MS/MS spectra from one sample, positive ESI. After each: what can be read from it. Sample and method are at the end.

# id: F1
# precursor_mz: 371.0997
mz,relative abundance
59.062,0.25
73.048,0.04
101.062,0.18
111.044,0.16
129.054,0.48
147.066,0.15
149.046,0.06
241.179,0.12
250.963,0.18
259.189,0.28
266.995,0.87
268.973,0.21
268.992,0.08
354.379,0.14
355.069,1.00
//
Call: Reads as siloxane background ion. Elutes at 366 s.

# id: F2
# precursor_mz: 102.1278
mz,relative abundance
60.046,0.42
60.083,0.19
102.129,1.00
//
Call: Best ion formula, uncertain: C6H16N+. Elutes at 342 s.

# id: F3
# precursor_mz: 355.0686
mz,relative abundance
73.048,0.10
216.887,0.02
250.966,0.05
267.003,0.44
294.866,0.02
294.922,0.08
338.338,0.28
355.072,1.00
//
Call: Reads as siloxane background ion. Elutes at 366 s.

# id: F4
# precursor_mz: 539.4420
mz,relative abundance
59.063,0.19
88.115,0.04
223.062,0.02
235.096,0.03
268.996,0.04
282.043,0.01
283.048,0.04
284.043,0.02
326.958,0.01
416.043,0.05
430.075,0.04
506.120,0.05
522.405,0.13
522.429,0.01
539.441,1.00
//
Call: Composition C31H59N2O5+; not identified further. Another ion of the same compound would help confirm this. Elutes at 330 s.

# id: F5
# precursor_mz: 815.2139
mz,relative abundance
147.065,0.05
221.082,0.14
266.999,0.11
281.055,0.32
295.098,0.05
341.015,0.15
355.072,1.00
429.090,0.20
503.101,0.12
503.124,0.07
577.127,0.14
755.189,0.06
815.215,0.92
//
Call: Reads as siloxane background ion. Elutes at 370 s.

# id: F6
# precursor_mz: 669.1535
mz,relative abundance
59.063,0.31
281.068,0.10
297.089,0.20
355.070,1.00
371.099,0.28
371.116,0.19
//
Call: Reads as siloxane background ion. Elutes at 366 s.

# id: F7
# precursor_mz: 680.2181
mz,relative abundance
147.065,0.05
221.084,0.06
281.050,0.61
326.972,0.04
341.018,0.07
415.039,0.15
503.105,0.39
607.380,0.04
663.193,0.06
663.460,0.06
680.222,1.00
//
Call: Reads as siloxane background ion. Elutes at 381 s.

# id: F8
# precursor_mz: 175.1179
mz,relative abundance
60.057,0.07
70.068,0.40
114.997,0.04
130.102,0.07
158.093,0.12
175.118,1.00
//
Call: Composition C6H15N4O2+; not identified further. Elutes at 343 s.

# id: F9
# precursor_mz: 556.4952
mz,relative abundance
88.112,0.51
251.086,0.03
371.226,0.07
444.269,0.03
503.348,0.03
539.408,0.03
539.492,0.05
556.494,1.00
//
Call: Small ions: 88.112 C5H14N+. Formula candidates: C33H66NO5+, score 0.36. Elutes at 349 s.

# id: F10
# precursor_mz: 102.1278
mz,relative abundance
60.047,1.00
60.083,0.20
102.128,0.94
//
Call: Best ion formula, uncertain: C6H16N+. Elutes at 365 s.

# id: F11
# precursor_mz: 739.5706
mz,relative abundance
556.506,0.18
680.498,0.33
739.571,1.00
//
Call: Losses from the precursor: C3H9N to 680.498. C40H81N2NaO6P+; most likely C40H81N2O6P as [M+Na]+. No structure assigned. Class: Sphingolipids. Elutes at 382 s.

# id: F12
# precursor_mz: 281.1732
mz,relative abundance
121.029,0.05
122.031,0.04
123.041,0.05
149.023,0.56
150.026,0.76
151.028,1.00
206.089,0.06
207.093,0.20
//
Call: Best ion formula, uncertain: C16H25O4+. The call may need more than this one scan. Much of the strong signal is not assigned to this ion. Elutes at 399 s.

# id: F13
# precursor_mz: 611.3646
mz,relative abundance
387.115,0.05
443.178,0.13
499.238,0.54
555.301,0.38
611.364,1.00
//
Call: Losses from the precursor: C4H8 to 555.301. Main product ions: 555.301 C36H44O3P+, 499.238 C32H36O3P+, 443.178 C28H28O3P+, 387.115 C24H20O3P+. Best ion formula, uncertain: C40H52O3P+. Elutes at 360 s.
Possible structures for C40H51O3P [M+H]+ (probability): 10% CC(C)(C)c1ccc(OP(Oc2ccc(-c3ccccc3)cc2)Oc2ccc(C(C)(C)C)cc2C(C)(C)C)c(C(C)(C)C)c1 (in silico); 90% not listed

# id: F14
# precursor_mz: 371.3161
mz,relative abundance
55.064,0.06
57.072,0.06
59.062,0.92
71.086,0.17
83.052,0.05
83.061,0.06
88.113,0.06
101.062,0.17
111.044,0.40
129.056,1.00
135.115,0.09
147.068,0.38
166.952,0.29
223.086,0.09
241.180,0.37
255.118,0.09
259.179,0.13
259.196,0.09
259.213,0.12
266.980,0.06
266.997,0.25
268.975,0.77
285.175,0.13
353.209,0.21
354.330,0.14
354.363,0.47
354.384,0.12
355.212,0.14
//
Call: Small ions: 83.061 C4H7N2+, 71.086 C5H11+, 59.062 C2H7N2+. Elutes at 356 s.

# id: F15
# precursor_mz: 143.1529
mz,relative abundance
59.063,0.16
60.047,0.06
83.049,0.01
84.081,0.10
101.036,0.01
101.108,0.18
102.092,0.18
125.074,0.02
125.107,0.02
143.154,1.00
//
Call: Peaks explained: 101.108 C5H13N2+, 84.081 C5H10N+. C8H19N2+; most likely C8H18N2 as [M+H]+. No structure assigned. Elutes at 396 s.

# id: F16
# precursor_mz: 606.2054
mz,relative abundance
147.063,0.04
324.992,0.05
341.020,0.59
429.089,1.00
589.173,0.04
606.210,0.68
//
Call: Reads as siloxane background ion. Elutes at 332 s.

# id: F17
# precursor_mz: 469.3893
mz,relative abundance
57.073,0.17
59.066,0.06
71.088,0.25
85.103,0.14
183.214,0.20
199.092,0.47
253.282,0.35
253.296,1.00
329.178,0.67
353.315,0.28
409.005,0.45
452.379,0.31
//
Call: Best ion formula, uncertain: C28H53O5+. Another ion of the same compound would help confirm this. Elutes at 348 s.

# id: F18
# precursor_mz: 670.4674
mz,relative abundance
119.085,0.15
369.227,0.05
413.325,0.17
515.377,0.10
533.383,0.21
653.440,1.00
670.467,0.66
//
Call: Losses from the precursor: NH3 to 653.440. Assigned ions: 653.440 C40H61O7+, 533.383 C32H53O6+, 413.325 C24H45O5+. C40H64NO7+; most likely C40H60O7 as [M+NH4]+. No structure assigned. Elutes at 327 s.
Possible structures for C40H60O7 [M+NH4]+ (probability): 30% CCCCCCCCCCCCCCCCCC(=O)OCC(O)C1OC(c2ccc(C)cc2)OC2COC(c3ccc(C)cc3)OC21; 3% CCCCCCCCCCCCCCCCCC(=O)OCC(O)C1OC(c2ccc(C)c(C)c2)OC2COC(c3ccccc3)OC21 (in silico); 3% CCCCCCCCCCCCCCCC(=O)OCC(O)C1OC(c2ccc(CC)cc2)OC2COC(c3ccc(CC)cc3)OC21 (in silico); 64% not listed

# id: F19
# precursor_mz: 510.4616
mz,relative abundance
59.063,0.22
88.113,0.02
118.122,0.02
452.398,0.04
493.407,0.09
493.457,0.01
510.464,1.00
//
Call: Small ions: 118.122 C6H16NO+, 88.113 C5H14N+. Elutes at 332 s.

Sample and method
Run details: material: lipid standards; run type: standard; method: QTOF positive mode
Study: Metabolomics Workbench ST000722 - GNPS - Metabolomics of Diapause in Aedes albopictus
Tags: Metabolomics Workbench, ST000722, MS analysis
